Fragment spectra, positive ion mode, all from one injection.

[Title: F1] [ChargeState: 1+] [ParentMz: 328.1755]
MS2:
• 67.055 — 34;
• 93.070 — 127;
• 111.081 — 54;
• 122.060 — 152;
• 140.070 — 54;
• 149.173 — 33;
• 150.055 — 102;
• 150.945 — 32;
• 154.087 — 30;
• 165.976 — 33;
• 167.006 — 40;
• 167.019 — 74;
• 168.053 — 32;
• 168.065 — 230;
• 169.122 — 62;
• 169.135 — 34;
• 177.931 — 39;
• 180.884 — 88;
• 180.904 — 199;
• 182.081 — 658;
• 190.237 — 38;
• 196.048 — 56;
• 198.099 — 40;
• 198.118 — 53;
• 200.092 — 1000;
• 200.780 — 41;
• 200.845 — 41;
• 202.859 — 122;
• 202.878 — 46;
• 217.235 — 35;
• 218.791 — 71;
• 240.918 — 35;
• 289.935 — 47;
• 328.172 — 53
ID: C16H26NO6+; most likely C16H25NO6 as [M+H]+. No structure assigned. Eluted at 3.8 min.
Candidates for C16H25NO6 [M+H]+, with the chance of each: COC(=O)C1(C(O)C2C=CCCC2)NC(=O)C(CCO)C1(C)O (0.52); other (0.48)
Peaks: 200.092 C9H14NO4+ (C7H12O2 lost); 182.081 C9H12NO3+ (C7H14O3 lost); 169.122 C10H17O2+ (C6H9NO4 lost); 168.065 C8H10NO3+ (C8H16O3 lost); 150.055 C8H8NO2+ (C8H18O4 lost); 140.070 C7H10NO2+ (C9H16O4 lost); 122.060 C7H8NO+; 111.081 C7H11O+; 93.070 C7H9+

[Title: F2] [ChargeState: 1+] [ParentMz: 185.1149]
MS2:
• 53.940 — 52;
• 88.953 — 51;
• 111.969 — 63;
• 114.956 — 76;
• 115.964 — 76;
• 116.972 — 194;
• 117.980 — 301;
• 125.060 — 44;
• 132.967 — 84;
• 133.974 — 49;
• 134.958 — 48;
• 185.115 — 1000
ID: Reads as inorganic or metal-containing ion. Eluted at 3.8 min.

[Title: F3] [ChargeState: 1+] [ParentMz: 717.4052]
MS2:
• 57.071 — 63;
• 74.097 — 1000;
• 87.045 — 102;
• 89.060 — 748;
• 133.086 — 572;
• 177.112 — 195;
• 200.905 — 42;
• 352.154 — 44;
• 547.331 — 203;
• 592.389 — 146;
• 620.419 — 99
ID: Fragments with one fitting formula: 133.086 C6H13O3+, 89.060 C4H9O2+, 87.045 C4H7O2+, 74.097 C4H12N+. Possible markers: 133.086 (polyethylene glycol unit), 89.060 (polyethylene glycol unit). Eluted at 4.1 min.

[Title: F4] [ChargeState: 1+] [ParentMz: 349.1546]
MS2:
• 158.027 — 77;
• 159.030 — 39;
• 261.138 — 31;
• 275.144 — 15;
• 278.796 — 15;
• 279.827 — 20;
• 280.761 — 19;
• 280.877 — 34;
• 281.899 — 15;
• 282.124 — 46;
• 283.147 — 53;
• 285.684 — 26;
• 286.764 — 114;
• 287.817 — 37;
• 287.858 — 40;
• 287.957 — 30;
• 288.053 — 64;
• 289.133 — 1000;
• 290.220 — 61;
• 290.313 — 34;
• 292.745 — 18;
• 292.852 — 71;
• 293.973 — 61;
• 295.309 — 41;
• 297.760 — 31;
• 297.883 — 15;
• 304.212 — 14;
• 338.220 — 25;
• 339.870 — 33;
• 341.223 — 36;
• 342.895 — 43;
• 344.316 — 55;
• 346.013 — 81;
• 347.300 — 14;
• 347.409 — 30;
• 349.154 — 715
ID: Ion formula probably C21H21N2O3+. Eluted at 4.0 min.
Peaks: 349.154 C21H21N2O3+ precursor; 289.133 C19H17N2O+ (C2H4O2 lost)

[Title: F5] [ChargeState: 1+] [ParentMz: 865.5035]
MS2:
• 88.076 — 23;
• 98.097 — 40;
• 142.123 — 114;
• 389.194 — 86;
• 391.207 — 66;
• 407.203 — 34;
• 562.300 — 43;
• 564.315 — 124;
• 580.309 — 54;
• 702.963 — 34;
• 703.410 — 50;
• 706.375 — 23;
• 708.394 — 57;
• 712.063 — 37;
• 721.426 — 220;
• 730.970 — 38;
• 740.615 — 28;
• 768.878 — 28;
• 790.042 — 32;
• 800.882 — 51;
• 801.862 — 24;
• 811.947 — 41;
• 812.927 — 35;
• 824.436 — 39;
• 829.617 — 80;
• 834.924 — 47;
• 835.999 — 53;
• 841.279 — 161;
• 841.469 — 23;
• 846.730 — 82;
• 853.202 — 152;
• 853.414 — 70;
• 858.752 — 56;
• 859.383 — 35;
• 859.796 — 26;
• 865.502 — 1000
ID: Tentatively Spiramycin, COC1C(O)CC(=O)OC(C)CC=CC=CC(OC2CCC(N(C)C)C(C)O2)C(C)CC(CC=O)C1OC1OC(C)C(OC2CC(C)(O)C(O)C(C)O2)C(N(C)C)C1O (C43H74N2O14, [M+Na]+). Eluted at 3.8 min.

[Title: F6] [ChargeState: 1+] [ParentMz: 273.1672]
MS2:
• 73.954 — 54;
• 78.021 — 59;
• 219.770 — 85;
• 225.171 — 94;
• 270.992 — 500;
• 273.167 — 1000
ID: Ion formula probably C12H26NaO5+. This ion alone may not settle the call. Eluted at 3.8 min.

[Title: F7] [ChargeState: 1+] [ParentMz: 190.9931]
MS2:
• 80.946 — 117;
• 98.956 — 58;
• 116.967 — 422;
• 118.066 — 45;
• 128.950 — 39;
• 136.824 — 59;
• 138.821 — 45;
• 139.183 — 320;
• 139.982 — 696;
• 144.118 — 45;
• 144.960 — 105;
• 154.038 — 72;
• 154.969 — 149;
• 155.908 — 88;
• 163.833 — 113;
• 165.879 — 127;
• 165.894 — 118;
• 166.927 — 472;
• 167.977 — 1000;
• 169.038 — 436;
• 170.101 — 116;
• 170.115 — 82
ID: Reads as inorganic or metal-containing ion. Eluted at 3.8 min.

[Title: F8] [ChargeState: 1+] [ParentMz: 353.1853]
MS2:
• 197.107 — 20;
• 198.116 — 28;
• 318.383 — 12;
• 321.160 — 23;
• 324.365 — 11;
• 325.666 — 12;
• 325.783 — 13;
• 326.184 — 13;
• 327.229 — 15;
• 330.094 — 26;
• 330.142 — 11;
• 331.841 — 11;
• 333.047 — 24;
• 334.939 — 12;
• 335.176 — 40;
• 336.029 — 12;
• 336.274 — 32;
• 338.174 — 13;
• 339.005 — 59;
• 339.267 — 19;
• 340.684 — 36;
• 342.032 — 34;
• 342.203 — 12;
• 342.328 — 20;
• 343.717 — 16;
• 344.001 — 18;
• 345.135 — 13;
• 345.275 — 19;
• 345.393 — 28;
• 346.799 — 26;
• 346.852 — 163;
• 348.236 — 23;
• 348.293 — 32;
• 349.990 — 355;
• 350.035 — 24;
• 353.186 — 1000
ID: Ion formula probably C21H25N2O3+. This scan alone may not settle the call. Eluted at 3.9 min.

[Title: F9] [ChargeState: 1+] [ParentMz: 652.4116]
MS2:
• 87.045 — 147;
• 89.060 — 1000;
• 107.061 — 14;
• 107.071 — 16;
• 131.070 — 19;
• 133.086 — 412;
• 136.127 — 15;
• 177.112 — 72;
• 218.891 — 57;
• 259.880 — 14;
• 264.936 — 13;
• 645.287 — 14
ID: Likely HO-PEG14-OH, OCCOCCOCCOCCOCCOCCOCCOCCOCCOCCOCCOCCOCCOCCO (C28H58O15, [M+NH4]+). Class: Organooxygen compounds. Eluted at 4.1 min.
Candidates for C28H58O15 [M+NH4]+, with the chance of each: HO-PEG14-OH, OCCOCCOCCOCCOCCOCCOCCOCCOCCOCCOCCOCCOCCOCCO (0.86); other (0.14)
Peaks: 177.112 C8H17O4+; 133.086 C6H13O3+; 89.060 C4H9O2+; 87.045 C4H7O2+

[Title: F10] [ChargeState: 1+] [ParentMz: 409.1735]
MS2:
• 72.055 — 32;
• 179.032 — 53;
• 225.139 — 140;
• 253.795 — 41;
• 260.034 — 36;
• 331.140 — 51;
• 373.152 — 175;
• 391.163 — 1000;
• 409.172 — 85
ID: Ion formula probably C21H26N2NaO5+. Eluted at 4.0 min.
Peaks: 409.172 C21H26N2NaO5+ precursor; 391.163 C21H24N2NaO4+ (H2O lost); 225.139 C15H17N2+ (C6H9NaO5 lost); 179.032 C7H8NaO4+

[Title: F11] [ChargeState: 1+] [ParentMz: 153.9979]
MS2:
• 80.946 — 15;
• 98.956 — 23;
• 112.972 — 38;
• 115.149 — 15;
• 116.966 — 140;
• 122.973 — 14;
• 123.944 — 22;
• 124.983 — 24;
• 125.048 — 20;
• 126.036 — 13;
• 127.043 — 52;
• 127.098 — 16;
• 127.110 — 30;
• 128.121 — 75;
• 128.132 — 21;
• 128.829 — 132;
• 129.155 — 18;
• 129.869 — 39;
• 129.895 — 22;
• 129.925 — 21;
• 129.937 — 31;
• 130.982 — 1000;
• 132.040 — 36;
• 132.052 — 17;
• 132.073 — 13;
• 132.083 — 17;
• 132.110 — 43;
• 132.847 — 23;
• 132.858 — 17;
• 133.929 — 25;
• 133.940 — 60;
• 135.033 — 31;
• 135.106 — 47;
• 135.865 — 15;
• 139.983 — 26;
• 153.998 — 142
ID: Reads as inorganic or metal-containing ion. Eluted at 3.9 min.

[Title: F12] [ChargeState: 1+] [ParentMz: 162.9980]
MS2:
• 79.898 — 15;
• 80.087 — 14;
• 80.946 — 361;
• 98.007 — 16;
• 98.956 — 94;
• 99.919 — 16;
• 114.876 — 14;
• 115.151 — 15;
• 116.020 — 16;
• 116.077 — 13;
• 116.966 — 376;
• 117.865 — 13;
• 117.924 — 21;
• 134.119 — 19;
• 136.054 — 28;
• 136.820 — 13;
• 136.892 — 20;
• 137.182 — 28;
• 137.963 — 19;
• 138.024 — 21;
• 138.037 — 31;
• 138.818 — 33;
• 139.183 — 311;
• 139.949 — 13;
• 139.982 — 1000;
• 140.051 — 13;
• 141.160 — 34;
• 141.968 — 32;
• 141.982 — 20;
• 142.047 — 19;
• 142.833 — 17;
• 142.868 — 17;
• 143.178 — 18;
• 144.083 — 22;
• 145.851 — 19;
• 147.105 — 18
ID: Reads as inorganic or metal-containing ion. Eluted at 3.8 min.

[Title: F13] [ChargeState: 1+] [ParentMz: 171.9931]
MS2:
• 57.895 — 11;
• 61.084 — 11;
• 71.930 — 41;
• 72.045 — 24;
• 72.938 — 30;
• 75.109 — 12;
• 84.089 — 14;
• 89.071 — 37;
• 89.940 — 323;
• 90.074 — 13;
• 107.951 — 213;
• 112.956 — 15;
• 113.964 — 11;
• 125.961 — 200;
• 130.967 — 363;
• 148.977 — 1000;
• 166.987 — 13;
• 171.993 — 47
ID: Reads as inorganic or metal-containing ion. Eluted at 3.9 min.

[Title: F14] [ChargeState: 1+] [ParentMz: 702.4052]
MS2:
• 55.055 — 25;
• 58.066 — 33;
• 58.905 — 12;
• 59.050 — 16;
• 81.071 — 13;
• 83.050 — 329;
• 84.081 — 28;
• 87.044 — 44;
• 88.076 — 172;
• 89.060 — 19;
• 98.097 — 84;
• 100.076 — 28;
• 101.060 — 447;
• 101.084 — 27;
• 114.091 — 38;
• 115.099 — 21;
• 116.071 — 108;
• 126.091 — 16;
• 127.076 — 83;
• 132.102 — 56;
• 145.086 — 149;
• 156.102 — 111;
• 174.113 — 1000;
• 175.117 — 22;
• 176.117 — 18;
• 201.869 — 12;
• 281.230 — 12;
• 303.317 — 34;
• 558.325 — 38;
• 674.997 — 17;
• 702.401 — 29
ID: Likely Turimycin, COC1C(O)CC(=O)OC(C)CC=CC=CC(O)C(C)CC(CC=O)C1OC1OC(C)C(OC2CC(C)(O)C(O)C(C)O2)C(N(C)C)C1O (C35H59NO13, [M+H]+). Class: Organooxygen compounds. Eluted at 3.9 min.
Candidates for C35H59NO13 [M+H]+, with the chance of each: Turimycin, COC1C(O)CC(=O)OC(C)CC=CC=CC(O)C(C)CC(CC=O)C1OC1OC(C)C(OC2CC(C)(O)C(O)C(C)O2)C(N(C)C)C1O (0.78); other (0.22)
Peaks: 702.401 C35H60NO13+ precursor; 174.113 C8H16NO3+; 156.102 C8H14NO2+; 145.086 C7H13O3+; 132.102 C6H14NO2+; 127.076 C7H11O2+; 116.071 C5H10NO2+; 101.060 C5H9O2+; 98.097 C6H12N+; 88.076 C4H10NO+; 87.044 C4H7O2+; 83.050 C5H7O+

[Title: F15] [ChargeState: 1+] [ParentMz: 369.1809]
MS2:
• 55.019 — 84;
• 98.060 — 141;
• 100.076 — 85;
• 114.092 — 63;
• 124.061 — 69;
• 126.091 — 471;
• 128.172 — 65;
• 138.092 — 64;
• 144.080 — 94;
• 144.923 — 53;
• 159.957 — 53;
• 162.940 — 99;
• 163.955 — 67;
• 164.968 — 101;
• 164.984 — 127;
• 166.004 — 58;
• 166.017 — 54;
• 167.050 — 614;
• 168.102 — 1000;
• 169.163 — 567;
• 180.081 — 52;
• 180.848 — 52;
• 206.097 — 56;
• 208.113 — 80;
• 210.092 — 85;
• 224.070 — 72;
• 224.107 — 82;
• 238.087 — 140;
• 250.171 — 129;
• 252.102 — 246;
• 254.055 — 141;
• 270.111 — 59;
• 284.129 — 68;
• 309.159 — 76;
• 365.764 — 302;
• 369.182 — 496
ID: C21H25N2O4+; most likely C21H24N2O4 as [M+H]+. No structure assigned. Eluted at 3.9 min.
Peaks: 369.182 C21H25N2O4+ precursor; 284.129 C17H18NO3+ (C4H7NO lost); 252.102 C16H14NO2+ (C5H11NO2 lost); 250.171 C19H22+•; 238.087 C15H12NO2+ (C6H13NO2 lost); 224.107 C15H14NO+ (C6H11NO3 lost); 224.070 C14H10NO2+ (C7H15NO2 lost); 210.092 C14H12NO+ (C7H13NO3 lost); 208.113 C15H14N+ (C6H11NO4 lost); 206.097 C15H12N+ (C6H13NO4 lost); 180.081 C13H10N+ (C8H15NO4 lost); 168.102 C9H14NO2+; 167.050 C12H7O+; 144.080 C10H10N+; 138.092 C8H12NO+; 126.091 C7H12NO+; 124.061 C3H10NO4+; 114.092 C6H12NO+; 100.076 C5H10NO+; 98.060 C5H8NO+; 55.019 C3H3O+

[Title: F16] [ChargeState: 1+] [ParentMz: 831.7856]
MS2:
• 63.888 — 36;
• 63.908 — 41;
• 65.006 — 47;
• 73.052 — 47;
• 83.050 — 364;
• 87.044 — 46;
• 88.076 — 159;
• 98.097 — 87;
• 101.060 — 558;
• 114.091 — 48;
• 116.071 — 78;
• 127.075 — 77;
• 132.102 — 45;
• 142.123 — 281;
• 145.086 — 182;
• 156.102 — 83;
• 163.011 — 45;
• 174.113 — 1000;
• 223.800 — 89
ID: Fragments with one fitting formula: 174.113 C8H16NO3+, 156.102 C8H14NO2+, 142.123 C8H16NO+, 116.071 C5H10NO2+, 101.060 C5H9O2+, 98.097 C6H12N+, 88.076 C4H10NO+, 83.050 C5H7O+. Eluted at 3.9 min.

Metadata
Instrument: Q Exactive HF
Preparation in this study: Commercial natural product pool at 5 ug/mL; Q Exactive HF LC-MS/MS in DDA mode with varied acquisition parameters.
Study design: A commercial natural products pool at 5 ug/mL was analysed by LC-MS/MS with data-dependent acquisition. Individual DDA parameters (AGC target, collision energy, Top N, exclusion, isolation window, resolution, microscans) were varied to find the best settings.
Method: DDA, microscans 1
Dose: 5 ug/mL
Material: commercial natural products pool
Study: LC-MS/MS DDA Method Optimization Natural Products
Keywords: Natural compounds, Parameters, DDA
Accession: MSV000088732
